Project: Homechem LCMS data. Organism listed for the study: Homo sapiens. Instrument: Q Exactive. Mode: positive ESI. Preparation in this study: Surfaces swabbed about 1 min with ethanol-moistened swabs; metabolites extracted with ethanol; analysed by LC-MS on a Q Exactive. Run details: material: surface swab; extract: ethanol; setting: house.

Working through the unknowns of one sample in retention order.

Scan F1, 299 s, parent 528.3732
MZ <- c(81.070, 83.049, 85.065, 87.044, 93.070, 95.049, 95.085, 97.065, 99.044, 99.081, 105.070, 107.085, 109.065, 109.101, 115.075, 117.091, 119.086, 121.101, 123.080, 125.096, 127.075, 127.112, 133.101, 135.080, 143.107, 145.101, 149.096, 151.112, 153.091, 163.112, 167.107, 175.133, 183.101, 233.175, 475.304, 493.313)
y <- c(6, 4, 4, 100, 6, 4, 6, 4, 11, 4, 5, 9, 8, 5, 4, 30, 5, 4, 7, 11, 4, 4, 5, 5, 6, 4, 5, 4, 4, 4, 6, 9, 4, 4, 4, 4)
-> Tentative composition C25H54NO10+. This spectrum alone may not be enough to confirm it.
Peak assignments: 81.070 = C6H9+; 83.049 = C5H7O+; 85.065 = C5H9O+; 87.044 = C4H7O2+; 93.070 = C7H9+; 95.049 = C6H7O+; 95.085 = C7H11+; 99.044 = C5H7O2+; 99.081 = C6H11O+; 105.070 = C8H9+; 107.085 = C8H11+; 109.065 = C7H9O+; 109.101 = C8H13+; 115.075 = C6H11O2+; 117.091 = C6H13O2+; 119.086 = C9H11+; 123.080 = C8H11O+; 125.096 = C8H13O+; 127.075 = C7H11O2+; 127.112 = C8H15O+; 133.101 = C10H13+; 135.080 = C9H11O+; 143.107 = C8H15O2+; 149.096 = C10H13O+; 151.112 = C10H15O+; 153.091 = C9H13O2+; 163.112 = C11H15O+; 167.107 = C10H15O2+; 175.133 = C9H19O3+

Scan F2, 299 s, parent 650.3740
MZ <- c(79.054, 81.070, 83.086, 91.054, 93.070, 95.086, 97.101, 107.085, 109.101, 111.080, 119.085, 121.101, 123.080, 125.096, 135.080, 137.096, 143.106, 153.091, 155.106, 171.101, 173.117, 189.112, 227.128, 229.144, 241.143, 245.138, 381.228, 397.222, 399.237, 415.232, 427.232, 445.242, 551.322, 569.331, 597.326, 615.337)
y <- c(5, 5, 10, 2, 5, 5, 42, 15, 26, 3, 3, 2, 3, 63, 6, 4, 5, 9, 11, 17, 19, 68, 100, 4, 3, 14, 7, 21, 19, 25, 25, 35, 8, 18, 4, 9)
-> Tentative composition C31H56NO13+.
Peak assignments: 79.054 = C6H7+; 81.070 = C6H9+; 83.086 = C6H11+; 93.070 = C7H9+; 95.086 = C7H11+; 97.101 = C7H13+; 107.085 = C8H11+; 109.101 = C8H13+; 125.096 = C8H13O+; 135.080 = C9H11O+; 143.106 = C8H15O2+; 153.091 = C9H13O2+; 155.106 = C9H15O2+; 171.101 = C9H15O3+; 173.117 = C9H17O3+; 189.112 = C9H17O4+; 227.128 = C12H19O4+; 245.138 = C12H21O5+; 381.228 = C21H33O6+; 397.222 = C21H33O7+; 399.237 = C21H35O7+; 415.232 = C21H35O8+; 427.232 = C22H35O8+; 445.242 = C22H37O9+; 551.322 = C30H47O9+ (loss of CH9NO4); 569.331 = C30H49O10+ (loss of CH7NO3); 615.337 = C31H51O12+ (loss of H2O + NH3)

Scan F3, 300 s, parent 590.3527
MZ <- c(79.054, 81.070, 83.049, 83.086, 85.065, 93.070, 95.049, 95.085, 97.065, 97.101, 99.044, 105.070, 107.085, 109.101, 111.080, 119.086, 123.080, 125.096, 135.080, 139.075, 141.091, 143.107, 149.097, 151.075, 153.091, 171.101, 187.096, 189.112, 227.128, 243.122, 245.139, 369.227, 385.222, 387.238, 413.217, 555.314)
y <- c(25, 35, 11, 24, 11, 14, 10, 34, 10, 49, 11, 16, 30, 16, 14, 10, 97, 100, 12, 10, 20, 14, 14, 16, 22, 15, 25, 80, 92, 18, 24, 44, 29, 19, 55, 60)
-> Tentative composition C29H52NO11+.
Peak assignments: 79.054 = C6H7+; 81.070 = C6H9+; 83.049 = C5H7O+; 83.086 = C6H11+; 85.065 = C5H9O+; 93.070 = C7H9+; 95.049 = C6H7O+; 95.085 = C7H11+; 97.065 = C6H9O+; 97.101 = C7H13+; 99.044 = C5H7O2+; 105.070 = C8H9+; 107.085 = C8H11+; 109.101 = C8H13+; 111.080 = C7H11O+; 119.086 = C9H11+; 123.080 = C8H11O+; 125.096 = C8H13O+; 135.080 = C9H11O+; 139.075 = C8H11O2+; 141.091 = C8H13O2+; 143.107 = C8H15O2+; 149.097 = C10H13O+; 151.075 = C9H11O2+; 153.091 = C9H13O2+; 171.101 = C9H15O3+; 187.096 = C9H15O4+; 189.112 = C9H17O4+; 227.128 = C12H19O4+; 243.122 = C12H19O5+; 245.139 = C12H21O5+; 369.227 = C20H33O6+; 385.222 = C20H33O7+; 387.238 = C20H35O7+; 413.217 = C21H33O8+ (loss of C8H19NO3); 555.314 = C29H47O10+ (loss of H2O + NH3)

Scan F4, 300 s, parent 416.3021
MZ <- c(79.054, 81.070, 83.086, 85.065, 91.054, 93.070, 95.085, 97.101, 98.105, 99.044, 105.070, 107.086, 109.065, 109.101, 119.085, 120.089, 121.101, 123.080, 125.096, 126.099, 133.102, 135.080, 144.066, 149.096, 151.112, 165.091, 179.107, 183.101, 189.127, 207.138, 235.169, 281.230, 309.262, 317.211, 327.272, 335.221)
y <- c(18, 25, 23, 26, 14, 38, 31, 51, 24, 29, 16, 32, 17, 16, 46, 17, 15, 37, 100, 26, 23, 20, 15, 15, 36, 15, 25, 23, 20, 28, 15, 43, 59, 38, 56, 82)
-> Low-mass fragments fit 151.112 C10H15O+, 149.096 C10H13O+, 144.066 C6H10NO3+, 135.080 C9H11O+, 133.102 C10H13+, 125.096 C8H13O+, 123.080 C8H11O+, 121.101 C9H13+, 119.085 C9H11+, 109.101 C8H13+, 109.065 C7H9O+, 107.086 C8H11+, 105.070 C8H9+, 99.044 C5H7O2+, 97.101 C7H13+, 95.085 C7H11+, 93.070 C7H9+, 91.054 C7H7+, 85.065 C5H9O+, 83.086 C6H11+, 81.070 C6H9+, 79.054 C6H7+. Formula: undetermined. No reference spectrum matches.

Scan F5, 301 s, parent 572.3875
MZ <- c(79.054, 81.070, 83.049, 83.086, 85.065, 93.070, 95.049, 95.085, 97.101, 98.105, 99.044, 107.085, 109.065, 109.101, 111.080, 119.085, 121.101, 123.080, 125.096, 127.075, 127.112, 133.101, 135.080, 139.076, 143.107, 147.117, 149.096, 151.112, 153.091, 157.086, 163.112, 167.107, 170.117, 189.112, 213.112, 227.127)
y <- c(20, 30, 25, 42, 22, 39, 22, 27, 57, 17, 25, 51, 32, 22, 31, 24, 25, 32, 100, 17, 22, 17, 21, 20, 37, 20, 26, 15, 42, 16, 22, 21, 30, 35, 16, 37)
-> Low-mass fragments fit 167.107 C10H15O2+, 163.112 C11H15O+, 157.086 C8H13O3+, 151.112 C10H15O+, 149.096 C10H13O+, 147.117 C11H15+, 143.107 C8H15O2+, 139.076 C8H11O2+, 133.101 C10H13+, 127.112 C8H15O+, 127.075 C7H11O2+, 125.096 C8H13O+, 123.080 C8H11O+, 121.101 C9H13+, 119.085 C9H11+, 111.080 C7H11O+, 109.101 C8H13+, 109.065 C7H9O+, 107.085 C8H11+, 99.044 C5H7O2+, 97.101 C7H13+, 95.085 C7H11+, 95.049 C6H7O+, 93.070 C7H9+, 85.065 C5H9O+, 83.086 C6H11+, 83.049 C5H7O+, 81.070 C6H9+, 79.054 C6H7+. Formula: undetermined. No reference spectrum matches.

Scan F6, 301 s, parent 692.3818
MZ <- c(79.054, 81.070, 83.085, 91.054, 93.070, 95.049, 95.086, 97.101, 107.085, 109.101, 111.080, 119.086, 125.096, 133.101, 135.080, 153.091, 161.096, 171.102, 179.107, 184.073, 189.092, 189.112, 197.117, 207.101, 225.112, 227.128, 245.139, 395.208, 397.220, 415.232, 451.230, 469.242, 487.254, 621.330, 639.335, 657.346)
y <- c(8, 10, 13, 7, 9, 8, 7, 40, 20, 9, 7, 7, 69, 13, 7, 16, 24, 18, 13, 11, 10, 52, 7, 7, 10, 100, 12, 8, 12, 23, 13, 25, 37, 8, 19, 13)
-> Tentative composition C33H58NO14+. This scan alone may not settle the call.
Peak assignments: 79.054 = C6H7+; 81.070 = C6H9+; 83.085 = C6H11+; 91.054 = C7H7+; 93.070 = C7H9+; 95.049 = C6H7O+; 95.086 = C7H11+; 97.101 = C7H13+; 107.085 = C8H11+; 109.101 = C8H13+; 111.080 = C7H11O+; 119.086 = C9H11+; 125.096 = C8H13O+; 133.101 = C10H13+; 135.080 = C9H11O+; 153.091 = C9H13O2+; 161.096 = C11H13O+; 171.102 = C9H15O3+; 179.107 = C11H15O2+; 184.073 = C9H12O4+•; 189.092 = C12H13O2+; 189.112 = C9H17O4+; 197.117 = C11H17O3+; 207.101 = C12H15O3+; 225.112 = C12H17O4+; 227.128 = C12H19O4+; 245.139 = C12H21O5+; 395.208 = C21H31O7+; 397.220 = C21H33O7+; 415.232 = C21H35O8+; 469.242 = C24H37O9+; 487.254 = C24H39O10+; 639.335 = C33H51O12+ (loss of 2 H2O + NH3); 657.346 = C33H53O13+ (loss of H2O + NH3)

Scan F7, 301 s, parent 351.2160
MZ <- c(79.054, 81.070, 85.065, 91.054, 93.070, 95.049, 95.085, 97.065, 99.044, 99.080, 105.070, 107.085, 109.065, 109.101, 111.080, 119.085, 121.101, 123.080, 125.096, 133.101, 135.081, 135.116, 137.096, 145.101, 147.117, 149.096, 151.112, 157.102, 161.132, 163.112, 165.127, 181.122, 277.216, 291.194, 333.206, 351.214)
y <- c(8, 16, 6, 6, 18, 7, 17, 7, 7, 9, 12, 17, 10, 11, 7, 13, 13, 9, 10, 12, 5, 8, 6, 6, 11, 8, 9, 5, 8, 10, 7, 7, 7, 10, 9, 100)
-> Tentative composition C18H32NaO5+.
Peak assignments: 79.054 = C6H7+; 81.070 = C6H9+; 85.065 = C5H9O+; 91.054 = C7H7+; 93.070 = C7H9+; 95.049 = C6H7O+; 95.085 = C7H11+; 97.065 = C6H9O+; 99.044 = C5H7O2+; 99.080 = C6H11O+; 105.070 = C8H9+; 107.085 = C8H11+; 109.065 = C7H9O+; 109.101 = C8H13+; 111.080 = C7H11O+; 119.085 = C9H11+; 121.101 = C9H13+; 123.080 = C8H11O+; 125.096 = C8H13O+; 133.101 = C10H13+; 135.081 = C9H11O+; 135.116 = C10H15+; 137.096 = C9H13O+; 145.101 = C11H13+; 147.117 = C11H15+; 149.096 = C10H13O+; 151.112 = C10H15O+; 157.102 = C12H13+ (loss of C6H19NaO5); 161.132 = C12H17+ (loss of C6H15NaO5); 163.112 = C11H15O+ (loss of C7H17NaO4); 165.127 = C11H17O+ (loss of C7H15NaO4); 181.122 = C11H17O2+ (loss of C7H15NaO3); 277.216 = C18H29O2+ (loss of H3NaO3); 291.194 = C16H28NaO3+ (loss of C2H4O2); 351.214 = precursor

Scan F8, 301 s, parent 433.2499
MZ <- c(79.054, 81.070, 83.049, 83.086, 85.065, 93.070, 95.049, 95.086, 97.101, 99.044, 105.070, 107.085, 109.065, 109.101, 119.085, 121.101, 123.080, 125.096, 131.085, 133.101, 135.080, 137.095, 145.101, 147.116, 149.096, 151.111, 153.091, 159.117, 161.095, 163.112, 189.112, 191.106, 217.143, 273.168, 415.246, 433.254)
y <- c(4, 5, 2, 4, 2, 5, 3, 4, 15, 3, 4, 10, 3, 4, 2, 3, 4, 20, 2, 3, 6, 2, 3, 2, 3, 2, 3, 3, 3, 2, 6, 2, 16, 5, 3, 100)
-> Low-mass fragments fit 163.112 C11H15O+, 159.117 C12H15+, 149.096 C10H13O+, 147.116 C11H15+, 145.101 C11H13+, 135.080 C9H11O+, 133.101 C10H13+, 131.085 C10H11+, 125.096 C8H13O+, 123.080 C8H11O+, 121.101 C9H13+, 119.085 C9H11+, 109.101 C8H13+, 109.065 C7H9O+, 107.085 C8H11+, 105.070 C8H9+, 99.044 C5H7O2+, 97.101 C7H13+, 95.086 C7H11+, 95.049 C6H7O+, 93.070 C7H9+, 85.065 C5H9O+, 83.086 C6H11+, 83.049 C5H7O+, 81.070 C6H9+, 79.054 C6H7+. Candidate ion formulas, none certain: C25H38O4P+ 0.25. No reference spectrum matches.

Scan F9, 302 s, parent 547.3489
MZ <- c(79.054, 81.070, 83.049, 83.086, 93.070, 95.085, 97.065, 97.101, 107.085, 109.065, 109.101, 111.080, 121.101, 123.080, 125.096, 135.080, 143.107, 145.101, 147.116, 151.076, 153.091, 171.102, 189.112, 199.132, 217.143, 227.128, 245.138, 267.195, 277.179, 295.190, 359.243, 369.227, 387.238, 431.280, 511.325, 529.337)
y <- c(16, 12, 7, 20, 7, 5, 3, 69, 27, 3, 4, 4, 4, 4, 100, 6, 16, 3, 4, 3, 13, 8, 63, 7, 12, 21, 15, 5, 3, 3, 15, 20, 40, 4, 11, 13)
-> Ion C28H51O10+, likely [M+H]+ of C28H50O10; structure open.
Peak assignments: 79.054 = C6H7+; 81.070 = C6H9+; 83.049 = C5H7O+; 83.086 = C6H11+; 93.070 = C7H9+; 95.085 = C7H11+; 97.101 = C7H13+; 107.085 = C8H11+; 109.101 = C8H13+; 111.080 = C7H11O+; 121.101 = C9H13+; 125.096 = C8H13O+; 135.080 = C9H11O+; 143.107 = C8H15O2+; 153.091 = C9H13O2+; 171.102 = C9H15O3+; 189.112 = C9H17O4+; 199.132 = C11H19O3+; 217.143 = C11H21O4+; 227.128 = C12H19O4+; 245.138 = C12H21O5+; 267.195 = C16H27O3+; 359.243 = C19H35O6+ (loss of C9H16O4); 369.227 = C20H33O6+ (loss of C8H18O4); 387.238 = C20H35O7+ (loss of C8H16O3); 431.280 = C26H39O5+ (loss of C2H12O5); 511.325 = C28H47O8+ (loss of 2 H2O); 529.337 = C28H49O9+ (loss of H2O)

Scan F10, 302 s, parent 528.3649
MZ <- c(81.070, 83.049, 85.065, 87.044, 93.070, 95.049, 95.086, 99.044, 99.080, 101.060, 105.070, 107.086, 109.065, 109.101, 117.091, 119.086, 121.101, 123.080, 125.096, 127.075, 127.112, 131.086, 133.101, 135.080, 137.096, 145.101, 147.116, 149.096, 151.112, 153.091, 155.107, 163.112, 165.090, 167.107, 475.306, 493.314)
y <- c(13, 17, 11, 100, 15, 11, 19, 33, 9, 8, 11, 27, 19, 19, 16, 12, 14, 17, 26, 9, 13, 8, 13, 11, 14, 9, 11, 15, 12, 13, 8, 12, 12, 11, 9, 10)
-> Low-mass fragments fit 163.112 C11H15O+, 155.107 C9H15O2+, 153.091 C9H13O2+, 151.112 C10H15O+, 149.096 C10H13O+, 147.116 C11H15+, 145.101 C11H13+, 137.096 C9H13O+, 135.080 C9H11O+, 133.101 C10H13+, 131.086 C10H11+, 127.112 C8H15O+, 127.075 C7H11O2+, 125.096 C8H13O+, 123.080 C8H11O+, 121.101 C9H13+, 119.086 C9H11+, 117.091 C6H13O2+, 109.101 C8H13+, 109.065 C7H9O+, 107.086 C8H11+, 105.070 C8H9+, 101.060 C5H9O2+, 99.080 C6H11O+, 99.044 C5H7O2+, 95.086 C7H11+, 95.049 C6H7O+, 93.070 C7H9+, 87.044 C4H7O2+, 85.065 C5H9O+, 83.049 C5H7O+, 81.070 C6H9+. Candidate ion formulas, none certain: C25H55NO8P+ 0.09. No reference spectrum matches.

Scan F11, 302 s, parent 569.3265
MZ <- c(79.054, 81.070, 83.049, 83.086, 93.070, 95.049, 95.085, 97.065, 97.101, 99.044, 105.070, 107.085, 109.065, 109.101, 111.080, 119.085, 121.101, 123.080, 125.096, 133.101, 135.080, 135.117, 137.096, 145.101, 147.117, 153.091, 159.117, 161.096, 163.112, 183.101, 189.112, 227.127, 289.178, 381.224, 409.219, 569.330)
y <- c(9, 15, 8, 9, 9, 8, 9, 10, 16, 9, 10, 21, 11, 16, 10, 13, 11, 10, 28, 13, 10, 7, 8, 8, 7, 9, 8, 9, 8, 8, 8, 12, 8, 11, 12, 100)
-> Low-mass fragments fit 163.112 C11H15O+, 159.117 C12H15+, 147.117 C11H15+, 145.101 C11H13+, 137.096 C9H13O+, 135.117 C10H15+, 133.101 C10H13+, 125.096 C8H13O+, 123.080 C8H11O+, 121.101 C9H13+, 119.085 C9H11+, 111.080 C7H11O+, 109.101 C8H13+, 109.065 C7H9O+, 107.085 C8H11+, 105.070 C8H9+, 99.044 C5H7O2+, 97.101 C7H13+, 97.065 C6H9O+, 95.085 C7H11+, 95.049 C6H7O+, 93.070 C7H9+, 83.086 C6H11+, 83.049 C5H7O+, 81.070 C6H9+, 79.054 C6H7+. Formula: undetermined. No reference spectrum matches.

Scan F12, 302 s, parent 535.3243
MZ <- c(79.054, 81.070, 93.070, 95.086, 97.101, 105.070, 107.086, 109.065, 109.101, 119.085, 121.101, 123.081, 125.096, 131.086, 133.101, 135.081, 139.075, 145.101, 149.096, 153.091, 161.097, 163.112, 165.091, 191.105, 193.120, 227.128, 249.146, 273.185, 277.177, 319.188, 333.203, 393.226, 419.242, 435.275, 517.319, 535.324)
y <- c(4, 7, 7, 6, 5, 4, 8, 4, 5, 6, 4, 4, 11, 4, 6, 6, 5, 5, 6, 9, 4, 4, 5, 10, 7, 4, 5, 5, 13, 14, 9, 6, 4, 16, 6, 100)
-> Tentative composition C30H47O8+. This scan alone may not settle the call.
Ranked candidates for C30H46O8 [M+H]+: Cucurbitacin H, CC1(C)C(=O)C(O)CC2C1=CCC1C2(C)C(=O)CC2(C)C(C(C)(O)C(=O)CC(O)C(C)(C)O)C(O)CC12C, p=0.08; CC(C)(O)C(O)CC(=O)C(C)(O)C1C(O)CC2(C)C3CC=C4C(CC(=O)C(O)C4(C)C)C3(C)C(=O)CC12C, p=0.06; something else, p=0.86
Peak assignments: 79.054 = C6H7+; 81.070 = C6H9+; 93.070 = C7H9+; 95.086 = C7H11+; 97.101 = C7H13+; 105.070 = C8H9+; 107.086 = C8H11+; 109.065 = C7H9O+; 109.101 = C8H13+; 119.085 = C9H11+; 121.101 = C9H13+; 123.081 = C8H11O+; 125.096 = C8H13O+; 131.086 = C10H11+; 133.101 = C10H13+; 135.081 = C9H11O+; 139.075 = C8H11O2+; 145.101 = C11H13+; 149.096 = C10H13O+; 153.091 = C9H13O2+; 161.097 = C11H13O+; 163.112 = C11H15O+; 165.091 = C10H13O2+; 227.128 = C12H19O4+; 273.185 = C18H25O2+; 393.226 = C22H33O6+ (loss of C8H14O2); 419.242 = C24H35O6+ (loss of C6H12O2); 435.275 = C25H39O6+ (loss of C5H8O2); 535.324 = precursor

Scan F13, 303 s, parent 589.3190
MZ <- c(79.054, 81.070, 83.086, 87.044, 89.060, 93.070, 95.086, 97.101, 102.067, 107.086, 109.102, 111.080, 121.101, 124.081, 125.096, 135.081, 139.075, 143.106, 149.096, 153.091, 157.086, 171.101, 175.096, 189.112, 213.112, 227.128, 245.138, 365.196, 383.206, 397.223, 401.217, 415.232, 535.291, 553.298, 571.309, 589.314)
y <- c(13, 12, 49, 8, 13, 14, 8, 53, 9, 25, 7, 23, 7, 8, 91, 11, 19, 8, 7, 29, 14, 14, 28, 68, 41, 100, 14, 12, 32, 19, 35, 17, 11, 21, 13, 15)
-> Tentative composition C29H49O12+.
Peak assignments: 79.054 = C6H7+; 81.070 = C6H9+; 83.086 = C6H11+; 87.044 = C4H7O2+; 89.060 = C4H9O2+; 93.070 = C7H9+; 95.086 = C7H11+; 97.101 = C7H13+; 107.086 = C8H11+; 109.102 = C8H13+; 111.080 = C7H11O+; 121.101 = C9H13+; 125.096 = C8H13O+; 135.081 = C9H11O+; 139.075 = C8H11O2+; 143.106 = C8H15O2+; 149.096 = C10H13O+; 153.091 = C9H13O2+; 157.086 = C8H13O3+; 171.101 = C9H15O3+; 175.096 = C8H15O4+; 189.112 = C9H17O4+; 213.112 = C11H17O4+; 227.128 = C12H19O4+; 245.138 = C12H21O5+; 365.196 = C20H29O6+; 383.206 = C20H31O7+; 397.223 = C21H33O7+ (loss of C8H16O5); 401.217 = C20H33O8+ (loss of C9H16O4); 415.232 = C21H35O8+ (loss of C8H14O4); 535.291 = C29H43O9+ (loss of 3 H2O); 571.309 = C29H47O11+ (loss of H2O)

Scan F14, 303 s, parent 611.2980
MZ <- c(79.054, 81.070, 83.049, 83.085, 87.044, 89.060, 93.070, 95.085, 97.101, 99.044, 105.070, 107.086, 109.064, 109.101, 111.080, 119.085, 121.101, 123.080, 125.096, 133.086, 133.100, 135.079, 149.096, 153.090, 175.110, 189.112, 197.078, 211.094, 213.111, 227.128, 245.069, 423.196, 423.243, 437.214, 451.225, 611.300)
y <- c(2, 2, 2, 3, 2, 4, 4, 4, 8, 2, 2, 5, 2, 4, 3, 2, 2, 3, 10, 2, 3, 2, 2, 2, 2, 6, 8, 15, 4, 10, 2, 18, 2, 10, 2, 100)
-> Low-mass fragments fit 133.086 C6H13O3+, 125.096 C8H13O+, 121.101 C9H13+, 119.085 C9H11+, 109.101 C8H13+, 107.086 C8H11+, 105.070 C8H9+, 97.101 C7H13+, 95.085 C7H11+, 93.070 C7H9+, 89.060 C4H9O2+, 87.044 C4H7O2+, 83.085 C6H11+, 83.049 C5H7O+, 81.070 C6H9+, 79.054 C6H7+. Often a marker: 89.060 (polyethylene glycol unit); isomers are possible. Formula: undetermined. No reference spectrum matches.

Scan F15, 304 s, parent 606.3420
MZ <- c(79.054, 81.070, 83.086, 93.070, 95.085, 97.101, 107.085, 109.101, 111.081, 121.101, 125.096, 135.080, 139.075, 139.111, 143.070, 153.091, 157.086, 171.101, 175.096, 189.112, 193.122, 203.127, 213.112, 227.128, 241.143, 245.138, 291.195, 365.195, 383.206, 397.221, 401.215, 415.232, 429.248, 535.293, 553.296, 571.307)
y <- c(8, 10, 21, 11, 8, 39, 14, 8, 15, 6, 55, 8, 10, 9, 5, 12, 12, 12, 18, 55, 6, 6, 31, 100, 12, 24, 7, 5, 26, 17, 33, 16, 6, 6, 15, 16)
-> Candidate ion formulas, none certain: C36H48NO7+ 0.56. Assuming C36H48NO7+: fragments: 571.307 C36H43O6+, 553.296 C36H41O5+, 397.221 C21H33O7+, 383.206 C20H31O7+, 365.195 C20H29O6+, 291.195 C18H27O3+, 245.138 C12H21O5+, 241.143 C13H21O4+, 227.128 C12H19O4+, 213.112 C11H17O4+, 203.127 C10H19O4+, 193.122 C12H17O2+, 189.112 C9H17O4+, 175.096 C8H15O4+, 171.101 C9H15O3+, 157.086 C8H13O3+, 153.091 C9H13O2+, 143.070 C7H11O3+, 139.111 C9H15O+, 139.075 C8H11O2+, 135.080 C9H11O+, 125.096 C8H13O+, 121.101 C9H13+, 111.081 C7H11O+, 109.101 C8H13+, 107.085 C8H11+, 97.101 C7H13+, 95.085 C7H11+, 93.070 C7H9+, 83.086 C6H11+, 81.070 C6H9+, 79.054 C6H7+. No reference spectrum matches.

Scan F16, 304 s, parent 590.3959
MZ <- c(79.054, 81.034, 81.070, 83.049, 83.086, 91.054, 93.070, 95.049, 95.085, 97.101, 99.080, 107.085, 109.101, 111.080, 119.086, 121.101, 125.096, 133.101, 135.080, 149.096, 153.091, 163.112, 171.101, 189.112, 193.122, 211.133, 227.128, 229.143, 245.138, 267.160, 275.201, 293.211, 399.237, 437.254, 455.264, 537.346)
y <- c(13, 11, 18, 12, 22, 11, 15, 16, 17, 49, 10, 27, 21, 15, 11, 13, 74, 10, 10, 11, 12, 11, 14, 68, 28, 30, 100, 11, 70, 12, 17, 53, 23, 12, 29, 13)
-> Low-mass fragments fit 163.112 C11H15O+, 149.096 C10H13O+, 135.080 C9H11O+, 133.101 C10H13+, 125.096 C8H13O+, 121.101 C9H13+, 119.086 C9H11+, 111.080 C7H11O+, 109.101 C8H13+, 107.085 C8H11+, 99.080 C6H11O+, 97.101 C7H13+, 95.085 C7H11+, 95.049 C6H7O+, 93.070 C7H9+, 91.054 C7H7+, 83.086 C6H11+, 83.049 C5H7O+, 81.070 C6H9+, 81.034 C5H5O+, 79.054 C6H7+. Formula: undetermined. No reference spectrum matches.
